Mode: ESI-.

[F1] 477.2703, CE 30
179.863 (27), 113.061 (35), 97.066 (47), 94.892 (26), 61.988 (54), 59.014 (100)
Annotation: Ion formula probably C23H41O10-. This ion alone may not settle the call. The spectrum may be mixed. Eluted at 0.4 min.
Assigned peaks: 113.061: C6H9O2-; 97.066: C6H9O-; 59.014: C2H3O2-

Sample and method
Source: Caenorhabditis elegans
MS platform: Thermo Orbitrap ID-X Tribrid
Medium: NGM plates with OP50, 51 mM NaCl
Time: day 1 adult
Genotype: osm-8(dr170) mutant
Material: whole worms (day 1 adults)
Method: negative mode lipidomics, C18
Sample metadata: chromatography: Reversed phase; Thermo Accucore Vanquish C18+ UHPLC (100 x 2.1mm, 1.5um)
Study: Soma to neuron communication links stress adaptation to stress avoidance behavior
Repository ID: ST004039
